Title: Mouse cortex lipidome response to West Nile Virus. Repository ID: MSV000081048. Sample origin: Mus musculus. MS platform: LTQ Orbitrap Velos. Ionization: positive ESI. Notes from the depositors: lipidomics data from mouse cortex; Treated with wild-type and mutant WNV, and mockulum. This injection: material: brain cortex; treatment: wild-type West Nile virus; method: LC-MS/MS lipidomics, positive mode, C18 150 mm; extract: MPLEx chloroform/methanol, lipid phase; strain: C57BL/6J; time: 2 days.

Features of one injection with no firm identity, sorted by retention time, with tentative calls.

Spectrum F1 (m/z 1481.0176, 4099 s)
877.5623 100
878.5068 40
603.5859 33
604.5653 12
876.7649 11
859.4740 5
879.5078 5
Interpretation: Best ion formula, uncertain: C81H150NaO17P2+. What was isolated is the M+1 isotope of that ion.

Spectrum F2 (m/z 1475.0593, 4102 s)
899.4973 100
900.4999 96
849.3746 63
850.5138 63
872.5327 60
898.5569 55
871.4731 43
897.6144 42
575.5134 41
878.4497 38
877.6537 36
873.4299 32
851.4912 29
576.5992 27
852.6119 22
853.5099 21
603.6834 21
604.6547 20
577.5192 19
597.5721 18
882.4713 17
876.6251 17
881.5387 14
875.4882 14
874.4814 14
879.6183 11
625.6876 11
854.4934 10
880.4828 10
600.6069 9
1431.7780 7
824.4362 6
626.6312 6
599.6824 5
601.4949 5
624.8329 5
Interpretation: Best ion formula, uncertain: C81H154NO17P2+. This scan alone may not settle the call. Some main peaks are unassigned, so the spectrum may be mixed.

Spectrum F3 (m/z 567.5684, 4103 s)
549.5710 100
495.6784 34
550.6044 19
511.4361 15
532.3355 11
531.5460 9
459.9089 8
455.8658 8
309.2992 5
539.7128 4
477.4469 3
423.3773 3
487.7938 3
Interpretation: Best ion formula, uncertain: C37H75O3+. This scan alone may not settle the call.

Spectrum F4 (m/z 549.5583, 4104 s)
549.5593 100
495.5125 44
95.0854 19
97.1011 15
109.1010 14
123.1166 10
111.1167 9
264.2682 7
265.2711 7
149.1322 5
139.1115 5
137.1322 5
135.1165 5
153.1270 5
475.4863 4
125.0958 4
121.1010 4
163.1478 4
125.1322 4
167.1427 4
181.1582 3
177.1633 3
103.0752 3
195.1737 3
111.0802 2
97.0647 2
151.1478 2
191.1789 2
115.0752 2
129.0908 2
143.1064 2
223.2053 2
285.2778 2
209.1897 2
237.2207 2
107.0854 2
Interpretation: Best ion formula, uncertain: C37H73O2+. This ion alone may not settle the call.
Peak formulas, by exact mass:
549.5593 precursor
495.5125 C33H67O2+ (C4H6 lost)
475.4863 C33H63O+ (C4H10O lost)
285.2778 C18H37O2+
223.2053 C15H27O+
195.1737 C13H23O+
191.1789 C14H23+
181.1582 C12H21O+
177.1633 C13H21+
167.1427 C11H19O+
163.1478 C12H19+
153.1270 C10H17O+
151.1478 C11H19+
149.1322 C11H17+
143.1064 C8H15O2+
139.1115 C9H15O+
137.1322 C10H17+
135.1165 C10H15+
129.0908 C7H13O2+
125.1322 C9H17+
125.0958 C8H13O+
123.1166 C9H15+
121.1010 C9H13+
115.0752 C6H11O2+
111.1167 C8H15+
111.0802 C7H11O+
109.1010 C8H13+
103.0752 C5H11O2+
97.1011 C7H13+
97.0647 C6H9O+
95.0854 C7H11+

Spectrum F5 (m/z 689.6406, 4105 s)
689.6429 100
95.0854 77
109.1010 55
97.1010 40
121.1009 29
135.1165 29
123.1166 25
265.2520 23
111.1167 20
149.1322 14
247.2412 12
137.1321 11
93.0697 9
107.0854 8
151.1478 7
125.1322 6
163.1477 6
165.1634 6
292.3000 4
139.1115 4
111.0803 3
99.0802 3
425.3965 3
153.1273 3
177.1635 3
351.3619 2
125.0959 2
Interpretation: Best ion formula, uncertain: C45H85O4+.
Peak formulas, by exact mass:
689.6429 precursor
265.2520 C18H33O+
247.2412 C18H31+
165.1634 C12H21+
163.1477 C12H19+
151.1478 C11H19+
149.1322 C11H17+
139.1115 C9H15O+
137.1321 C10H17+
135.1165 C10H15+
125.1322 C9H17+
123.1166 C9H15+
121.1009 C9H13+
111.1167 C8H15+
111.0803 C7H11O+
109.1010 C8H13+
107.0854 C8H11+
99.0802 C6H11O+
97.1010 C7H13+
95.0854 C7H11+
93.0697 C7H9+

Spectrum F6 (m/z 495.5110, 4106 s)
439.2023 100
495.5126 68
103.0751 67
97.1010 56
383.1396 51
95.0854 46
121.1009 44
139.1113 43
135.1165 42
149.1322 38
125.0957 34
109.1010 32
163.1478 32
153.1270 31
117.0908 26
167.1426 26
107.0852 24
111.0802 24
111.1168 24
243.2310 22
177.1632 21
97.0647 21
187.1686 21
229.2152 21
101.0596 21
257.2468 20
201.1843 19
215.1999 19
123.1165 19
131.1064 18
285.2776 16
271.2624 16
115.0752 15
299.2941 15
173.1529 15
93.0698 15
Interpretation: Best ion formula, uncertain: C33H67O2+.
Peak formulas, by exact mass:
495.5126 precursor
299.2941 C19H39O2+ (C14H28 lost)
285.2776 C18H37O2+
271.2624 C17H35O2+
257.2468 C16H33O2+
243.2310 C15H31O2+
229.2152 C14H29O2+
215.1999 C13H27O2+
201.1843 C12H25O2+
187.1686 C11H23O2+
177.1632 C13H21+
173.1529 C10H21O2+
167.1426 C11H19O+
163.1478 C12H19+
153.1270 C10H17O+
149.1322 C11H17+
139.1113 C9H15O+
135.1165 C10H15+
131.1064 C7H15O2+
125.0957 C8H13O+
123.1165 C9H15+
121.1009 C9H13+
117.0908 C6H13O2+
115.0752 C6H11O2+
111.1168 C8H15+
111.0802 C7H11O+
109.1010 C8H13+
107.0852 C8H11+
103.0751 C5H11O2+
101.0596 C5H9O2+
97.1010 C7H13+
97.0647 C6H9O+
95.0854 C7H11+
93.0698 C7H9+

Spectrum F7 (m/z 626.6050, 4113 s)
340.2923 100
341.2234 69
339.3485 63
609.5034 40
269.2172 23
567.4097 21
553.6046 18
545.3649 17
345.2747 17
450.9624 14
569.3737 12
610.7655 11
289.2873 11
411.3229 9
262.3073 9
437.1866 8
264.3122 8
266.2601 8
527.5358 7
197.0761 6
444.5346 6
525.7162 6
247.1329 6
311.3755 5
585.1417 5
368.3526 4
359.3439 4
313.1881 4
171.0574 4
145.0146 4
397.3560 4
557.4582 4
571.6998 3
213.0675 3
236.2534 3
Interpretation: Best ion formula, uncertain: C39H80NO4+. This scan alone may not settle the call.

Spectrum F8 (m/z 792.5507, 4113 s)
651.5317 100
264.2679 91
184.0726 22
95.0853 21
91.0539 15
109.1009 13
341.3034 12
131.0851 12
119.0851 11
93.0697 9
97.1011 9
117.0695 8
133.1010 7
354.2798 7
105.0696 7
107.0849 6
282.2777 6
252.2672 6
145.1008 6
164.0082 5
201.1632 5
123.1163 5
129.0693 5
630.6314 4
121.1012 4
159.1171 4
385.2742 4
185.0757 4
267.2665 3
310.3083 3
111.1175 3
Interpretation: Ion formula C45H79NO8P+; adduct and structure open.
Peak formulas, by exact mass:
385.2742 C25H37O3+
354.2798 C24H36NO+
341.3034 C21H41O3+
282.2777 C18H36NO+
264.2679 C18H34N+
252.2672 C17H34N+
201.1632 C15H21+
184.0726 C5H15NO4P+
159.1171 C12H15+
145.1008 C11H13+
133.1010 C10H13+
131.0851 C10H11+
129.0693 C10H9+
123.1163 C9H15+
121.1012 C9H13+
119.0851 C9H11+
117.0695 C9H9+
109.1009 C8H13+
107.0849 C8H11+
105.0696 C8H9+
97.1011 C7H13+
95.0853 C7H11+
93.0697 C7H9+
91.0539 C7H7+

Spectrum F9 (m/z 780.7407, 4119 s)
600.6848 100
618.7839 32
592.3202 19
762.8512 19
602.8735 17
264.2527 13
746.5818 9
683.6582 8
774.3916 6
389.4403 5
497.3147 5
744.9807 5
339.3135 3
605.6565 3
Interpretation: Best ion formula, uncertain: C49H98NO5+.

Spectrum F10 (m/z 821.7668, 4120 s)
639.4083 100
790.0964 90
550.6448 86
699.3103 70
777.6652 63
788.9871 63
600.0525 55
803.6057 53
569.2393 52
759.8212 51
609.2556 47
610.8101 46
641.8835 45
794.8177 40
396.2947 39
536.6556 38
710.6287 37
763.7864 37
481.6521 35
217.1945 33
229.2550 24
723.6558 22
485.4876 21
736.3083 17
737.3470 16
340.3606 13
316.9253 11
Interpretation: Best ion formula, uncertain: C51H101N2O5+. This ion alone may not settle the call.

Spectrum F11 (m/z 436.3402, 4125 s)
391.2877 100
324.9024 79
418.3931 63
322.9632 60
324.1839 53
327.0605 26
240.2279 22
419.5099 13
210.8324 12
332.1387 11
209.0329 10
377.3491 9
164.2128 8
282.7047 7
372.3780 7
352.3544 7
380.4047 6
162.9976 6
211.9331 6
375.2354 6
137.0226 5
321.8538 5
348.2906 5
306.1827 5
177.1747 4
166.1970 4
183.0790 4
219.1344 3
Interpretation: Best ion formula, uncertain: C26H46NO4+.

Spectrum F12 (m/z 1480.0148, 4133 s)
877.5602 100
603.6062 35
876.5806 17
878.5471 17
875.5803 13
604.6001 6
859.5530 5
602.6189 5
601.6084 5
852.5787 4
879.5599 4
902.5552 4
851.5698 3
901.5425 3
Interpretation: Best ion formula, uncertain: C81H150NaO17P2+. This scan alone may not settle the call. Some main peaks are unassigned, so the spectrum may be mixed.

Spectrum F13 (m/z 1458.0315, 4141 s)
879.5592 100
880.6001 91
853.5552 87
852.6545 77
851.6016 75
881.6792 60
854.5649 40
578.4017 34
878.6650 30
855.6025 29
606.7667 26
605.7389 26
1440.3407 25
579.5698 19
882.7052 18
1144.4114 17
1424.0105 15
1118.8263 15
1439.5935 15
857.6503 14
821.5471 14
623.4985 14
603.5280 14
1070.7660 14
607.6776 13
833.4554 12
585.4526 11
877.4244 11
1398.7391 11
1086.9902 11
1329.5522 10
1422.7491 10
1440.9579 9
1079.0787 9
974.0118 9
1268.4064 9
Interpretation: Best ion formula, uncertain: C81H151O17P2+. This ion alone may not settle the call. Some main peaks are unassigned, so the spectrum may be mixed.

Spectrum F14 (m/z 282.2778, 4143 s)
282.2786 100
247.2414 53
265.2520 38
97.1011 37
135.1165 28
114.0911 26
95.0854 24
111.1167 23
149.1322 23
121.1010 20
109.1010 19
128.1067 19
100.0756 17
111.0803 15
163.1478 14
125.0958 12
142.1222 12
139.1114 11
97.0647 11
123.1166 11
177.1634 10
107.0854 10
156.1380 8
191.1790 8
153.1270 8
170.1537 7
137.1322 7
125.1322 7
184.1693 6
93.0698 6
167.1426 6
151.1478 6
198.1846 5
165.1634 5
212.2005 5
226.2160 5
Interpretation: Tentatively the lipid FA 18:1 amide (C18H35NO, [M+H]+).
Peak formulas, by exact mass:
282.2786 precursor
265.2520 C18H33O+ (NH3 lost)
247.2414 C18H31+ (H2O + NH3 lost)
226.2160 C14H28NO+ (C4H8 lost)
212.2005 C13H26NO+ (C5H10 lost)
198.1846 C12H24NO+ (C6H12 lost)
184.1693 C11H22NO+ (C7H14 lost)
170.1537 C10H20NO+ (C8H16 lost)
167.1426 C11H19O+ (C7H17N lost)
165.1634 C12H21+ (C6H15NO lost)
156.1380 C9H18NO+ (C9H18 lost)
153.1270 C10H17O+ (C8H19N lost)
151.1478 C11H19+ (C7H17NO lost)
149.1322 C11H17+ (C7H19NO lost)
142.1222 C8H16NO+ (C10H20 lost)
139.1114 C9H15O+ (C9H21N lost)
137.1322 C10H17+ (C8H19NO lost)
135.1165 C10H15+ (C8H21NO lost)
128.1067 C7H14NO+ (C11H22 lost)
125.1322 C9H17+ (C9H19NO lost)
125.0958 C8H13O+ (C10H23N lost)
123.1166 C9H15+ (C9H21NO lost)
121.1010 C9H13+ (C9H23NO lost)
114.0911 C6H12NO+ (C12H24 lost)
111.1167 C8H15+ (C10H21NO lost)
111.0803 C7H11O+ (C11H25N lost)
109.1010 C8H13+ (C10H23NO lost)
107.0854 C8H11+ (C10H25NO lost)
100.0756 C5H10NO+ (C13H26 lost)
97.1011 C7H13+ (C11H23NO lost)
97.0647 C6H9O+ (C12H27N lost)
95.0854 C7H11+ (C11H25NO lost)
93.0698 C7H9+ (C11H27NO lost)

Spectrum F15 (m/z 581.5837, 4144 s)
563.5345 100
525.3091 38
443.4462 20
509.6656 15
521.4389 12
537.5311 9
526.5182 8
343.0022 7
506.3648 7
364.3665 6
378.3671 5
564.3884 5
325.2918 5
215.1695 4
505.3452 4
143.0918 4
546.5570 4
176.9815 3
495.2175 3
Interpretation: Best ion formula, uncertain: C38H77O3+. This scan alone may not settle the call.

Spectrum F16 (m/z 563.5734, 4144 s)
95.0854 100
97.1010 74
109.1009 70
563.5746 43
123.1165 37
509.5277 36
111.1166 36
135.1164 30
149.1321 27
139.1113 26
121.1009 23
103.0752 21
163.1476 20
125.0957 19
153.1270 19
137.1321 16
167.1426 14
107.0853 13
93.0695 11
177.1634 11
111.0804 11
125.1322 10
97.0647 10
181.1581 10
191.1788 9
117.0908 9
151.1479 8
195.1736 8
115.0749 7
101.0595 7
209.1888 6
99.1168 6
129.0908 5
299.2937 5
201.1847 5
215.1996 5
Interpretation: Reads as inorganic or metal-containing ion. This scan alone may not settle the call.
